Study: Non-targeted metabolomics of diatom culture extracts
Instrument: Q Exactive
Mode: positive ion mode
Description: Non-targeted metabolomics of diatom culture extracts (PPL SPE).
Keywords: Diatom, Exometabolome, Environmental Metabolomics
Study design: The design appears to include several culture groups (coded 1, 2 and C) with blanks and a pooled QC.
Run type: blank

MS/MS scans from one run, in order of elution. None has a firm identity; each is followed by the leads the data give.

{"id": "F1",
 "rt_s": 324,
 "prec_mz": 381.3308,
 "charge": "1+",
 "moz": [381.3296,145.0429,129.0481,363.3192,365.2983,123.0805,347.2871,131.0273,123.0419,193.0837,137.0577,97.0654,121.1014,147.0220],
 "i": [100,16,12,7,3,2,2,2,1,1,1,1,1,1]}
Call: Small ions: 121.1014 C9H13+, 97.0654 C6H9O+.

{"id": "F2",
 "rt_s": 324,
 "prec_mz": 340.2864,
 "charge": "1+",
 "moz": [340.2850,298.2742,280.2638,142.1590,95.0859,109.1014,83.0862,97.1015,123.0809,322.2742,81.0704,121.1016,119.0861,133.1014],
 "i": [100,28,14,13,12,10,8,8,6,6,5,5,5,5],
 "annotation": ["C20H38NO3+ (precursor)","C18H36NO2+ (loss of C2H2O)","C18H34NO+ (loss of C2H4O2)","C9H20N+","C7H11+","C8H13+","C6H11+","C7H13+","C8H11O+","C20H36NO2+ (loss of H2O)","C6H9+","C9H13+","C9H11+","C10H13+"]}
Call: Tentative composition C20H38NO3+. Confidence 0.79.

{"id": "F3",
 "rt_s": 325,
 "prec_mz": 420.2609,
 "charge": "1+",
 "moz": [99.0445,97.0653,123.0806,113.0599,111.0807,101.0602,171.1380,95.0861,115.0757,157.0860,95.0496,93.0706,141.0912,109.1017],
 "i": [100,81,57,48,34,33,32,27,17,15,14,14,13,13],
 "annotation": ["C5H7O2+","C6H9O+","C8H11O+","C6H9O2+","C7H11O+","C5H9O2+","C10H19O2+","C7H11+","C6H11O2+","C8H13O3+","C6H7O+","C7H9+","C8H13O2+","C8H13+"]}
Call: C20H38NO8+; most likely C20H34O8 as [M+NH4]+. No structure assigned. A better scan would help confirm this. Confidence 0.75.

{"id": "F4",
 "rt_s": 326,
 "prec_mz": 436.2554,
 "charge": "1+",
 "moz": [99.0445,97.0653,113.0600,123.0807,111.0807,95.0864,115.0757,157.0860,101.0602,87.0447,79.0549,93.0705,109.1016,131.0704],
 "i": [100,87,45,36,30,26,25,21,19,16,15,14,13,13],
 "annotation": ["C5H7O2+","C6H9O+","C6H9O2+","C8H11O+","C7H11O+","C7H11+","C6H11O2+","C8H13O3+","C5H9O2+","C4H7O2+","C6H7+","C7H9+","C8H13+","C6H11O3+"]}
Call: C20H38NO9+; most likely C20H34O9 as [M+NH4]+. No structure assigned. Confidence 0.86.

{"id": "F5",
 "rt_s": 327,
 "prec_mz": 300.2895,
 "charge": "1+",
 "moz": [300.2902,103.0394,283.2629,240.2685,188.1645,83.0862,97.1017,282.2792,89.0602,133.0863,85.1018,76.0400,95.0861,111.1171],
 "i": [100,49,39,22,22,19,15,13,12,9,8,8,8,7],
 "annotation": ["C18H38NO2+ (precursor)","","C18H35O2+ (loss of NH3)","C16H34N+ (loss of C2H4O2)","C10H22NO2+","C6H11+","C7H13+","C18H36NO+ (loss of H2O)","","","C6H13+","C2H6NO2+","C7H11+","C8H15+"]}
Call: Composition C18H38NO2+; not identified further. Confidence 0.98.

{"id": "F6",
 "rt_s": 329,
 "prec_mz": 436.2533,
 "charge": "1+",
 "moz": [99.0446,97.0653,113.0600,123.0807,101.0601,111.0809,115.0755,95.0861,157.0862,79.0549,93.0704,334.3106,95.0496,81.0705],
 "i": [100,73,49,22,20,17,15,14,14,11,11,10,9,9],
 "annotation": ["C5H7O2+","C6H9O+","C6H9O2+","C8H11O+","C5H9O2+","C7H11O+","C6H11O2+","C7H11+","C8H13O3+","C6H7+","C7H9+","","C6H7O+","C6H9+"]}
Call: C20H38NO9+; most likely C20H34O9 as [M+NH4]+. No structure assigned. Confidence 0.86.

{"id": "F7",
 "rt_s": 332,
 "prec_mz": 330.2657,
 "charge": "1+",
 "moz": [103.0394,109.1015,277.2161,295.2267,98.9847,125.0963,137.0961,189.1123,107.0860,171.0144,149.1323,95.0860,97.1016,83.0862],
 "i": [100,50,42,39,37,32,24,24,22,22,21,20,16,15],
 "annotation": ["C4H7O3+","C8H13+","C18H29O2+ (loss of 2 H2O + NH3)","C18H31O3+ (loss of H2O + NH3)","","C8H13O+","C9H13O+","C9H17O4+","C8H11+","","C11H17+","C7H11+","C7H13+","C6H11+"]}
Call: C18H36NO4+; most likely C18H32O4 as [M+NH4]+. No structure assigned. A better scan would help confirm this. Confidence 0.86.

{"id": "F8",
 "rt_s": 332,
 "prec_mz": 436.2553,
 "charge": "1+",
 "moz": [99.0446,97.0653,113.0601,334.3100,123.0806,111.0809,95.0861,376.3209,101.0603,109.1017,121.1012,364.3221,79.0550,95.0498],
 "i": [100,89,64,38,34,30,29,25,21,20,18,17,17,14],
 "annotation": ["C5H7O2+","C6H9O+","C6H9O2+","","C8H11O+","C7H11O+","C7H11+","","C5H9O2+","C8H13+","C9H13+","","C6H7+","C6H7O+"]}
Call: C20H38NO9+; most likely C20H34O9 as [M+NH4]+. No structure assigned. Confidence 0.84.

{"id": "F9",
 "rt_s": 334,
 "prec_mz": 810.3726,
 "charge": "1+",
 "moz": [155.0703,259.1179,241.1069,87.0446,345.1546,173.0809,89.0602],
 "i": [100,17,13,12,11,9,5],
 "annotation": ["C8H11O3+","C12H19O6+","C12H17O5+","C4H7O2+","C16H25O8+","C8H13O4+","C4H9O2+"]}
Call: [M+NH4]+ of C36H56O19, probably CC(O)CC(=O)OC(C)CC(=O)OC(C)CC(=O)OC(C)CC(=O)OC(C)CC(=O)OC(C)CC(=O)OC(C)CC(=O)OC(C)CC(=O)OC(C)CC(=O)O. Confidence 0.75.
Candidates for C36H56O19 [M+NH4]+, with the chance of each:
- CC(O)CC(=O)OC(C)CC(=O)OC(C)CC(=O)OC(C)CC(=O)OC(C)CC(=O)OC(C)CC(=O)OC(C)CC(=O)OC(C)CC(=O)OC(C)CC(=O)O: 75%
- none of these: 25%

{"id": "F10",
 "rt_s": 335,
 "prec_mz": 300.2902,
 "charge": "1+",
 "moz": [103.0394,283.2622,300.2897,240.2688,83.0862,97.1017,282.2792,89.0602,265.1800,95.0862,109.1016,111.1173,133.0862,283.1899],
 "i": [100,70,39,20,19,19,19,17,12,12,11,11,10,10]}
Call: Composition C18H38NO2+; not identified further.

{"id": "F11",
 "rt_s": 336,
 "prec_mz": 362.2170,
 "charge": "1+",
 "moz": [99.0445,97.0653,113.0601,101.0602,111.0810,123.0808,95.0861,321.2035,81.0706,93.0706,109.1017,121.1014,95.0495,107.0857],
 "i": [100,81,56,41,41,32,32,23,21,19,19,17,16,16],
 "annotation": ["C5H7O2+","C6H9O+","C6H9O2+","C5H9O2+","C7H11O+","C8H11O+","C7H11+","","C6H9+","C7H9+","C8H13+","C9H13+","C6H7O+","C8H11+"]}
Call: C17H32NO7+; most likely C17H28O7 as [M+NH4]+. No structure assigned. Confidence 0.83.

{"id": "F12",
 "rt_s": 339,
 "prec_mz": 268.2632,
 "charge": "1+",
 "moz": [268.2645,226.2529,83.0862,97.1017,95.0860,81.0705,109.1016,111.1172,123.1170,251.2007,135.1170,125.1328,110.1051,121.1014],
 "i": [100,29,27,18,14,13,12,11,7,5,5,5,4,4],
 "annotation": ["C17H34NO+ (precursor)","C15H32N+ (loss of C2H2O)","C6H11+","C7H13+","C7H11+","C6H9+","C8H13+","C8H15+","C9H15+","","C10H15+","C9H17+","","C9H13+"]}
Call: C17H34NO+; most likely C17H33NO as [M+H]+. No structure assigned. Confidence 0.72.

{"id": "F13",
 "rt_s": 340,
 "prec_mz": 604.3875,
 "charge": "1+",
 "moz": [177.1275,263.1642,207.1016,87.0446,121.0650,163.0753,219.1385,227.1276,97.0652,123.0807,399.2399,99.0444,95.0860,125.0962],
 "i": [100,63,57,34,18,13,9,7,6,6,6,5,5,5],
 "annotation": ["C12H17O+","C16H23O3+","C12H15O3+","C4H7O2+","C8H9O+","C10H11O2+","C14H19O2+","C12H19O4+","C6H9O+","C8H11O+","C21H35O7+","C5H7O2+","C7H11+","C8H13O+"]}
Call: Tentatively Cc1cc(CCC(=O)OCCOCCOCCOC(=O)CCc2cc(C)c(O)c(C(C)(C)C)c2)cc(C(C)(C)C)c1O (C34H50O8, [M+NH4]+). Confidence 0.60.
Candidates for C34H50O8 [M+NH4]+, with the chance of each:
- Cc1cc(CCC(=O)OCCOCCOCCOC(=O)CCc2cc(C)c(O)c(C(C)(C)C)c2)cc(C(C)(C)C)c1O: 60%
- none of these: 40%

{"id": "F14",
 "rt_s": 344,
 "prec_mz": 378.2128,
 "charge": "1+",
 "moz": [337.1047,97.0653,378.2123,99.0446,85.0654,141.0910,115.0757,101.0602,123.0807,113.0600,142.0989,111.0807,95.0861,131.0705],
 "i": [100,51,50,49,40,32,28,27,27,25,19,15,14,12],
 "annotation": ["","C6H9O+","C17H32NO8+ (precursor)","C5H7O2+","C5H9O+","C8H13O2+","C6H11O2+","C5H9O2+","C8H11O+","C6H9O2+","","C7H11O+","C7H11+","C6H11O3+"]}
Call: Tentative composition C17H32NO8+. Confidence 0.54.
Candidates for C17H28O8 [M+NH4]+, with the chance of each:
- C(OCC(COCC1CO1)(COCC1CO1)COCC1CO1)C1CO1: 23%
- none of these: 77%

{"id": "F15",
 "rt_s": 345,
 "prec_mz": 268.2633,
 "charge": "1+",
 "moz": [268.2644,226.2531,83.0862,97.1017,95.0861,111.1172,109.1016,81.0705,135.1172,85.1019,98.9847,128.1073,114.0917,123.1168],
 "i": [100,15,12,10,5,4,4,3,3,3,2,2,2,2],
 "annotation": ["C17H34NO+ (precursor)","C15H32N+ (loss of C2H2O)","C6H11+","C7H13+","C7H11+","C8H15+","C8H13+","C6H9+","C10H15+","C6H13+","","C7H14NO+","C6H12NO+","C9H15+"]}
Call: C17H34NO+; most likely C17H33NO as [M+H]+. No structure assigned. Confidence 0.72.

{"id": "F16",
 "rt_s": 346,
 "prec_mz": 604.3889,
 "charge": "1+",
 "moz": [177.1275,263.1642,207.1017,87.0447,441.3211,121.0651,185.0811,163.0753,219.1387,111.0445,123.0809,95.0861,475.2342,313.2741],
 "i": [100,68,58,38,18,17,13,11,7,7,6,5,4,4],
 "annotation": ["C12H17O+ (*Cc1cc(C)c(O)c(C(C)(C)C)c1)","C16H23O3+ (*CCOC(=O)CCc1cc(C)c(O)c(C(C)(C)C)c1)","C12H15O3+","C4H7O2+","C25H45O6+","C8H9O+","C9H13O4+","C10H11O2+","C14H19O2+ (*C(=O)CCc1cc(C)c(O)c(C(C)(C)C)c1)","C6H7O2+","C8H11O+","C7H11+","C26H35O8+","C19H37O3+"]}
Call: [M+NH4]+ of C34H50O8, probably Cc1cc(CCC(=O)OCCOCCOCCOC(=O)CCc2cc(C)c(O)c(C(C)(C)C)c2)cc(C(C)(C)C)c1O. Confidence 0.81.
Candidates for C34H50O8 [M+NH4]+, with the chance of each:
- Cc1cc(CCC(=O)OCCOCCOCCOC(=O)CCc2cc(C)c(O)c(C(C)(C)C)c2)cc(C(C)(C)C)c1O: 81%
- none of these: 19%

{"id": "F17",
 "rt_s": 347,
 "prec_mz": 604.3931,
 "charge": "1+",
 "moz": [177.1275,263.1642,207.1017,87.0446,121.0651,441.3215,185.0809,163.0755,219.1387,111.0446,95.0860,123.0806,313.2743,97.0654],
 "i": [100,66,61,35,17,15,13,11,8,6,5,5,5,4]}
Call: Small ions: 111.0446 C6H7O2+, 95.0860 C7H11+, 87.0446 C4H7O2+.

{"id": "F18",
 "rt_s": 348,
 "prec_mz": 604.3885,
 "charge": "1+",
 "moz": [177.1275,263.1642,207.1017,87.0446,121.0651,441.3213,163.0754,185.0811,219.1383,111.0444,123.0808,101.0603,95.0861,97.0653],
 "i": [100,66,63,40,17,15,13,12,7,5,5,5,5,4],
 "annotation": ["C12H17O+ (*Cc1cc(C)c(O)c(C(C)(C)C)c1)","C16H23O3+ (*CCOC(=O)CCc1cc(C)c(O)c(C(C)(C)C)c1)","C12H15O3+","C4H7O2+","C8H9O+","C25H45O6+","C10H11O2+","C9H13O4+","C14H19O2+ (*C(=O)CCc1cc(C)c(O)c(C(C)(C)C)c1)","C6H7O2+","C8H11O+","C5H9O2+","C7H11+","C6H9O+"]}
Call: [M+NH4]+ of C34H50O8, probably Cc1cc(CCC(=O)OCCOCCOCCOC(=O)CCc2cc(C)c(O)c(C(C)(C)C)c2)cc(C(C)(C)C)c1O. Confidence 0.82.
Candidates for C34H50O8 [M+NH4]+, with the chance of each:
- Cc1cc(CCC(=O)OCCOCCOCCOC(=O)CCc2cc(C)c(O)c(C(C)(C)C)c2)cc(C(C)(C)C)c1O: 82%
- none of these: 18%

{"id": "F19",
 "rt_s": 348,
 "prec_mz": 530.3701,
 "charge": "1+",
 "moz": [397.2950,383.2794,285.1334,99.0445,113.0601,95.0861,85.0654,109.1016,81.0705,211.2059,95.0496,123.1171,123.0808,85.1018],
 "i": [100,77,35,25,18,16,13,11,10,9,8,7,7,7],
 "annotation": ["C23H41O5+","C22H39O5+","C14H21O6+","C5H7O2+","C6H9O2+","C7H11+","C5H9O+","C8H13+","C6H9+","C14H27O+","C6H7O+","C9H15+","C8H11O+","C6H13+"]}
Call: C28H52NO8+; most likely C28H48O8 as [M+NH4]+. No structure assigned. This ion alone may not settle the call. Confidence 0.87.

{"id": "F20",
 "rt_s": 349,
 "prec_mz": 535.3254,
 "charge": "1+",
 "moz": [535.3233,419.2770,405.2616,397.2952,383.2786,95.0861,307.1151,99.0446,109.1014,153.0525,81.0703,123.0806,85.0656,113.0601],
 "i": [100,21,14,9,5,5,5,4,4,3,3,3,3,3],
 "annotation": ["C28H48NaO8+ (precursor)","C23H40NaO5+","C22H38NaO5+","","","C7H11+","C14H20NaO6+","C5H7O2+","C8H13+","C6H10NaO3+","C6H9+","C8H11O+","C5H9O+","C6H9O2+"]}
Call: Tentative composition C28H48NaO8+.

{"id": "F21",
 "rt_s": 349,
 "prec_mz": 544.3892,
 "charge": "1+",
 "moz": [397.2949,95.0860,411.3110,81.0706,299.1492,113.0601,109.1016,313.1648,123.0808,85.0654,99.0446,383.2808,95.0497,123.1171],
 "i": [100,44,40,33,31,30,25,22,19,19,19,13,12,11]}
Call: Small ions: 123.1171 C9H15+, 109.1016 C8H13+, 99.0446 C5H7O2+, 95.0860 C7H11+, 95.0497 C6H7O+, 85.0654 C5H9O+, 81.0706 C6H9+.

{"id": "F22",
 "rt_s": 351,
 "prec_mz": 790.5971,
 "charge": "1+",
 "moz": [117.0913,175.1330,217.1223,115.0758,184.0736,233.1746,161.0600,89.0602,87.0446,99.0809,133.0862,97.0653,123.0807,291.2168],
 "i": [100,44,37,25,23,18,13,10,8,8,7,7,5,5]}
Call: Small ions: 99.0809 C6H11O+, 97.0653 C6H9O+, 89.0602 C4H9O2+, 87.0446 C4H7O2+.

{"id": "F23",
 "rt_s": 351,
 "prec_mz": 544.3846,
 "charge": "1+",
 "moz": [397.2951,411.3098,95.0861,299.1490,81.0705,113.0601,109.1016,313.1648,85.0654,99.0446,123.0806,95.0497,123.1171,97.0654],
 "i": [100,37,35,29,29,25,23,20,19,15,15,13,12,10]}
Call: Ranked ion formulas (unconfirmed): C29H54NO8+ (score 0.69, explains 100%). Assuming C29H54NO8+: main product ions: 411.3098 C24H43O5+, 397.2951 C23H41O5+, 313.1648 C16H25O6+, 299.1490 C15H23O6+, 123.1171 C9H15+, 123.0806 C8H11O+, 113.0601 C6H9O2+, 109.1016 C8H13+, 99.0446 C5H7O2+, 97.0654 C6H9O+, 95.0861 C7H11+, 95.0497 C6H7O+, 85.0654 C5H9O+, 81.0705 C6H9+.

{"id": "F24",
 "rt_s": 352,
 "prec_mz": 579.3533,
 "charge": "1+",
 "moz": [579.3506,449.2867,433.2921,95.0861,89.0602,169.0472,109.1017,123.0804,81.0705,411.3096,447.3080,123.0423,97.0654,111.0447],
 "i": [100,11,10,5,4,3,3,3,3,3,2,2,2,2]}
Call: Small ions: 111.0447 C6H7O2+, 109.1017 C8H13+, 97.0654 C6H9O+, 95.0861 C7H11+, 89.0602 C4H9O2+, 81.0705 C6H9+. Often a marker: 89.0602 (polyethylene glycol unit); isomers are possible.

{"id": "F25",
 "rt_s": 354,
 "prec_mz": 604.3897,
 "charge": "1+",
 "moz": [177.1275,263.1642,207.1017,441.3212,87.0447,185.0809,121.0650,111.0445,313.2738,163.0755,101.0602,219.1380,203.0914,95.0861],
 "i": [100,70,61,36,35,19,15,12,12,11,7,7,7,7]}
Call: Small ions: 101.0602 C5H9O2+, 95.0861 C7H11+, 87.0447 C4H7O2+. Ranked ion formulas (unconfirmed): C27H58NO13+ (score 0.24, explains 100%).

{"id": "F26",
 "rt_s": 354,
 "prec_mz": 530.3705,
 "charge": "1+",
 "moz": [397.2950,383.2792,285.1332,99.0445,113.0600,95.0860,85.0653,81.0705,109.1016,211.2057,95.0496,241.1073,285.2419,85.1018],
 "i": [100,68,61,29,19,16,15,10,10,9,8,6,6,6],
 "annotation": ["C23H41O5+","C22H39O5+","C14H21O6+","C5H7O2+","C6H9O2+","C7H11+","C5H9O+","C6H9+","C8H13+","C14H27O+","C6H7O+","C12H17O5+","C17H33O3+","C6H13+"]}
Call: C28H52NO8+; most likely C28H48O8 as [M+NH4]+. No structure assigned. This ion alone may not settle the call. Confidence 0.85.

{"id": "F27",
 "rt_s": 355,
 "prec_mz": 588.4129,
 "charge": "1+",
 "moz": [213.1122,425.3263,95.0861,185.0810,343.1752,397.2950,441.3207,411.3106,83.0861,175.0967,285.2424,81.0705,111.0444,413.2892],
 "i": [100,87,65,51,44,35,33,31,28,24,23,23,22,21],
 "annotation": ["C11H17O4+","C25H45O5+","C7H11+","C9H13O4+","C17H27O7+","C23H41O5+","C25H45O6+","C24H43O5+","C6H11+","C8H15O4+","C17H33O3+","C6H9+","C6H7O2+","C23H41O6+"]}
Call: Tentative composition C31H58NO9+.

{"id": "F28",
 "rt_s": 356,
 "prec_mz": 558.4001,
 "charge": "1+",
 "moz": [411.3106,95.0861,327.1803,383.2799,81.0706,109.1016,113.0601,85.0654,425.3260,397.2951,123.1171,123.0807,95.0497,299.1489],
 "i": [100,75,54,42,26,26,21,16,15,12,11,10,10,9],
 "annotation": ["C24H43O5+","C7H11+","C17H27O6+","C22H39O5+","C6H9+","C8H13+","C6H9O2+","C5H9O+","C25H45O5+","C23H41O5+","C9H15+","C8H11O+","C6H7O+","C15H23O6+"]}
Call: Tentative composition C30H56NO8+. Confidence 0.70.

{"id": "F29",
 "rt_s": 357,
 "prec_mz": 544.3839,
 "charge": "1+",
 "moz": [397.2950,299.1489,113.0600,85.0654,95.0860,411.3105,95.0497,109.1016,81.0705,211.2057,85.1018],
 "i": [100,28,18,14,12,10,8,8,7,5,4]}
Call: Ranked ion formulas (unconfirmed): C29H54NO8+ (score 0.70, explains 100%). Assuming C29H54NO8+: assigned ions: 411.3105 C24H43O5+, 397.2950 C23H41O5+, 299.1489 C15H23O6+, 211.2057 C14H27O+, 113.0600 C6H9O2+, 109.1016 C8H13+, 95.0860 C7H11+, 95.0497 C6H7O+, 85.1018 C6H13+, 85.0654 C5H9O+, 81.0705 C6H9+.
